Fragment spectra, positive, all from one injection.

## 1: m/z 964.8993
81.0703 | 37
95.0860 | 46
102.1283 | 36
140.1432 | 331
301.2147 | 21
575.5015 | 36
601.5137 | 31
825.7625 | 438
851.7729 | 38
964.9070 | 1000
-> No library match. Formula: undetermined. Small ions: 140.1432 C9H18N+, 102.1283 C6H16N+, 95.0860 C7H11+, 81.0703 C6H9+. Eluted at 842 s. Energy setting: 25.

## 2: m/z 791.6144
81.0703 | 16 [C6H9+]
87.9547 | 33
184.0726 | 14 [C9H12O4+•]
489.3928 | 60
511.3748 | 111 [C31H52NaO4+]
599.5031 | 44
606.5536 | 16
621.4847 | 77 [C39H66NaO4+]
650.5196 | 39
791.6147 | 1000 [precursor]
-> Ion formula probably C49H84NaO6+. Eluted at 842 s. Energy setting: 25.

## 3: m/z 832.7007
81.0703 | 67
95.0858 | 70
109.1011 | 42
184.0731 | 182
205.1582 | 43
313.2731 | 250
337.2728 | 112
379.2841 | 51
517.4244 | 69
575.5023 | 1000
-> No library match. Formula: undetermined. Small ions: 95.0858 C7H11+, 81.0703 C6H9+. Eluted at 843 s. Energy setting: 25.

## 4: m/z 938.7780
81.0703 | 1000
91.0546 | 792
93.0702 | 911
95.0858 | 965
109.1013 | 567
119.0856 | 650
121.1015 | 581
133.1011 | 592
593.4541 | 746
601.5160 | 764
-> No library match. Formula: undetermined. Small ions: 133.1011 C10H13+, 121.1015 C9H13+, 119.0856 C9H11+, 109.1013 C8H13+, 95.0858 C7H11+, 93.0702 C7H9+, 91.0546 C7H7+, 81.0703 C6H9+. Eluted at 843 s. Energy setting: 25.

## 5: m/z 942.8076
81.0704 | 517 [C6H9+]
88.1125 | 396
95.0858 | 425 [C7H11+]
102.1279 | 516
109.1012 | 308 [C8H13+]
261.2207 | 621 [C18H29O+]
597.4863 | 1000 [C39H65O4+]
599.5020 | 971 [C39H67O4+]
601.5179 | 997 [C39H69O4+]
879.7383 | 613
-> Ion formula probably C59H108NO7+. Eluted at 843 s. Energy setting: 25.

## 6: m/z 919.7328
81.0703 | 11 [C6H9+]
95.0859 | 9 [C7H11+]
226.9510 | 15
229.9223 | 9
319.2233 | 49
601.5178 | 19
623.5012 | 25 [C39H68NaO4+]
637.4798 | 74 [C39H66NaO5+]
639.4954 | 73 [C39H68NaO5+]
919.7330 | 1000 [precursor]
-> Ion formula probably C57H100NaO7+. Eluted at 843 s. Energy setting: 25.

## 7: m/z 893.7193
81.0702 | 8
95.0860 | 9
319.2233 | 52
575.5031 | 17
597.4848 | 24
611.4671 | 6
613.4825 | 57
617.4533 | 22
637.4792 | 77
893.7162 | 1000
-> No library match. Formula: undetermined. Small ions: 95.0860 C7H11+, 81.0702 C6H9+. Eluted at 844 s. Energy setting: 25.

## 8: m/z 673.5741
133.0856 | 9
168.0564 | 5
301.2283 | 17
339.2889 | 12
361.2715 | 13 [C21H38NaO3+]
369.3381 | 10 [C23H45O3+]
673.5734 | 1000 [precursor]
-> Ion formula probably C41H78NaO5+. Likely class: Glycerolipids. Another ion of the same compound would help confirm this. Eluted at 844 s. Energy setting: 25.

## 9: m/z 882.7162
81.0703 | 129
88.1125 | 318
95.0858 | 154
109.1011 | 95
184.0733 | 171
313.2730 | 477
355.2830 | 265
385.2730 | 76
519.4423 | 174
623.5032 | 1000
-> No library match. Formula: undetermined. Small ions: 109.1011 C8H13+, 95.0858 C7H11+, 88.1125 C5H14N+, 81.0703 C6H9+. Eluted at 844 s. Energy setting: 25.

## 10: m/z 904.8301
81.0704 | 614 [C6H9+]
95.0859 | 673 [C7H11+]
121.1011 | 358 [C9H13+]
575.5016 | 1000
577.5197 | 385 [C37H69O4+]
597.4893 | 391
601.5206 | 386
603.5367 | 562 [C39H71O4+]
605.5547 | 506
627.5358 | 352
-> The ion is C57H110NO6+. Likely class: Glycerolipids. The spectrum may be mixed. Eluted at 846 s. Energy setting: 25.

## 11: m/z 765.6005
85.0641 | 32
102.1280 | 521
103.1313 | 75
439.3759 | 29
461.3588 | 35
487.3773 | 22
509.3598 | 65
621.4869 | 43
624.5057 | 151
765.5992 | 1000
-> The ion is C47H82NaO6+. Another ion of the same compound would help confirm this. Eluted at 847 s. Energy setting: 25.

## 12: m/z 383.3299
81.0703 | 35 [C6H9+]
95.0856 | 11 [C7H11+]
97.1015 | 9 [C7H13+]
123.1166 | 9 [C9H15+]
135.1169 | 12 [C10H15+]
157.1017 | 10 [C12H13+]
247.2411 | 25
301.2321 | 24
365.3211 | 17 [C27H41+]
383.3301 | 1000 [precursor]
-> C27H43O+; most likely C27H42O as [M+H]+. No structure assigned. Likely class: Steroids and steroid derivatives. Eluted at 847 s. Energy setting: 25.
Candidates, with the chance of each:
  3,5-cholestadien-7-one, CC(C)CCCC(C)C1CCC2C3C(=O)C=C4C=CCCC4(C)C3CCC12C as [M+H]+, p=51%
  CC(C)CCCC(C)C1CCC2C3=CC=C4CC(=O)CCC4(C)C3CCC21C as [M+H]+, p=13%
  7-Oxocholesterol, CC(C)CCCC(C)C1CCC2C3C(=O)C=C4CC(O)CCC4(C)C3CCC12C as [M+H-H2O]+, p=4%
  CC(C)CCCC(C)C1CCC2C3C(C=O)=C4C=CCCC4(C)C3CCC12C as [M+H]+, p=4%
  something else, p=28%

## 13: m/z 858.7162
81.0704 | 102 [C6H9+]
88.1123 | 79
95.0857 | 98 [C7H11+]
207.9978 | 80
301.2308 | 81
337.2723 | 136
339.2891 | 230 [C21H39O3+]
547.4697 | 147
575.4995 | 103
601.5187 | 1000 [C39H69O4+]
-> Ion formula probably C53H96NO7+. Eluted at 849 s. Energy setting: 25.

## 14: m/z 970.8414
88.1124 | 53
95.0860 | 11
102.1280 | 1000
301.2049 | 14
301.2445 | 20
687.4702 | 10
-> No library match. Formula: undetermined. Small ions: 102.1280 C6H16N+, 88.1124 C5H14N+. Eluted at 849 s. Energy setting: 25.

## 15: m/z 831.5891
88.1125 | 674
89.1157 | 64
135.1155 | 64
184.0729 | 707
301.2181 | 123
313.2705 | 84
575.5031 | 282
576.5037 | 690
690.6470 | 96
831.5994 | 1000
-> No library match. Formula: undetermined. Small ions: 88.1125 C5H14N+. Eluted at 850 s. Energy setting: 25.

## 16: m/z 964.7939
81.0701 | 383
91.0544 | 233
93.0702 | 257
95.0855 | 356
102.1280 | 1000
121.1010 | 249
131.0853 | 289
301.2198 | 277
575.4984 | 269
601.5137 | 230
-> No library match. Formula: undetermined. Small ions: 131.0853 C10H11+, 121.1010 C9H13+, 102.1280 C6H16N+, 95.0855 C7H11+, 93.0702 C7H9+, 91.0544 C7H7+, 81.0701 C6H9+. Eluted at 850 s. Energy setting: 25.

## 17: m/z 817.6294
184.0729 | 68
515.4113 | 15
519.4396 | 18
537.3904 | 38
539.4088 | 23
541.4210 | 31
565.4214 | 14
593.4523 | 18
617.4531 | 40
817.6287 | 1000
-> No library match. Formula: undetermined. Eluted at 851 s. Energy setting: 25.

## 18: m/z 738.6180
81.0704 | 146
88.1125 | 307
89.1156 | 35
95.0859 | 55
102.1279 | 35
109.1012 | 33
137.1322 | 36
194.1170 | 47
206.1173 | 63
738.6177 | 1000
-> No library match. Candidate ion formulas, none certain: C51H80NO2+ (score 0.33, explains 82%). Small ions: 137.1322 C10H17+, 109.1012 C8H13+, 102.1279 C6H16N+, 95.0859 C7H11+, 88.1125 C5H14N+, 81.0704 C6H9+. Eluted at 852 s. Energy setting: 25.

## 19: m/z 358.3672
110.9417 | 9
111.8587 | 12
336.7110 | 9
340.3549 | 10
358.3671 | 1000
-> Ion formula probably C22H48NO2+. Eluted at 852 s. Energy setting: 25.

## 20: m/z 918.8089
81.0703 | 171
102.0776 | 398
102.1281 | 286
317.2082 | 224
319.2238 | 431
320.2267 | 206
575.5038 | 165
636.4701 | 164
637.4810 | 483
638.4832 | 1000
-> Ion formula probably C57H108NO7+. This spectrum alone may not be enough to confirm it. Eluted at 853 s. Energy setting: 25.

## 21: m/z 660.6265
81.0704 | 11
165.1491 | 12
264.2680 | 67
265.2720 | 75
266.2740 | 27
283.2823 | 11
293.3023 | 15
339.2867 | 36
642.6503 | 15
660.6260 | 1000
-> The ion is C41H83NNaO3+. Another ion of the same compound would help confirm this. Eluted at 853 s. Energy setting: 25.

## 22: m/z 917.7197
95.0859 | 12 [C7H11+]
101.9657 | 33
317.2079 | 27 [C18H30NaO3+]
319.2236 | 69 [C18H32NaO3+]
599.5022 | 15
602.5220 | 15
621.4838 | 16 [C39H66NaO4+]
635.4642 | 17 [C39H64NaO5+]
637.4800 | 140 [C39H66NaO5+]
917.7175 | 1000 [precursor]
-> C57H98NaO7+; most likely C57H98O7 as [M+Na]+. No structure assigned. Eluted at 854 s. Energy setting: 25.

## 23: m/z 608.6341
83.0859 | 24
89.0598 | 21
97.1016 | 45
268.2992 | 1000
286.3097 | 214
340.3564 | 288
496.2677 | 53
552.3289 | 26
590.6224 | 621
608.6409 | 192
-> C40H82NO2+; most likely C40H81NO2 as [M+H]+. No structure assigned. Eluted at 854 s. Energy setting: 25.

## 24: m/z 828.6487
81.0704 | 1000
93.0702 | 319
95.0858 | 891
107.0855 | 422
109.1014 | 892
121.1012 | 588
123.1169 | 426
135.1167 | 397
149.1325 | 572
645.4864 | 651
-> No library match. Formula: undetermined. Small ions: 149.1325 C11H17+, 135.1167 C10H15+, 123.1169 C9H15+, 121.1012 C9H13+, 109.1014 C8H13+, 107.0855 C8H11+, 95.0858 C7H11+, 93.0702 C7H9+, 81.0704 C6H9+. Eluted at 854 s. Energy setting: 25.

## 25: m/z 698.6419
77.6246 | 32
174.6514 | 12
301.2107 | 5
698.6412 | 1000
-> The ion is C44H85NNaO3+. Another ion of the same compound would help confirm this. Eluted at 854 s. Energy setting: 25.

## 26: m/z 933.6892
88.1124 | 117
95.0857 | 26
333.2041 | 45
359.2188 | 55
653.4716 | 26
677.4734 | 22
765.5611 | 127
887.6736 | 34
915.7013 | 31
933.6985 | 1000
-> The ion is C55H99KNaO7+. Another ion of the same compound would help confirm this. Eluted at 855 s. Energy setting: 25.

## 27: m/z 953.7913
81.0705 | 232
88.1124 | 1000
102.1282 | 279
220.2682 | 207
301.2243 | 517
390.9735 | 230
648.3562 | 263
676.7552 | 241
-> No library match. Formula: undetermined. Small ions: 102.1282 C6H16N+, 88.1124 C5H14N+, 81.0705 C6H9+. Eluted at 856 s. Energy setting: 25.

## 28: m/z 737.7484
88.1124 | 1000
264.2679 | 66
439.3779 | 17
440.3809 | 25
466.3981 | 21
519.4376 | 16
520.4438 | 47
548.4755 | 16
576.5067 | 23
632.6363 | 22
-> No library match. Candidate ion formulas, none certain: C47H97N2O3+ (score 0.79, explains 49%). Top candidate: [M+H]+ of C47H96N2O3. Assuming C47H97N2O3+: peaks explained: 264.2679 C18H34N+, 88.1124 C5H14N+. Eluted at 857 s. Energy setting: 25.

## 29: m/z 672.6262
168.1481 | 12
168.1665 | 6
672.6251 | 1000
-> The ion is C42H83NNaO3+. Another ion of the same compound would help confirm this. Eluted at 858 s. Energy setting: 25.

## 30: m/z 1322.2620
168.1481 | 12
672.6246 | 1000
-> The ion is C84H166N2NaO6+. Another ion of the same compound would help confirm this. Some main peaks are unassigned, so the spectrum may be mixed. Eluted at 858 s. Energy setting: 25.

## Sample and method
Sample origin: Mus musculus
MS platform: Thermo Q Exactive Plus Orbitrap
Treatment: 24 h fasting, no NAC
Material: liver
Genotype: wild type
Method: positive mode, reversed phase C18
This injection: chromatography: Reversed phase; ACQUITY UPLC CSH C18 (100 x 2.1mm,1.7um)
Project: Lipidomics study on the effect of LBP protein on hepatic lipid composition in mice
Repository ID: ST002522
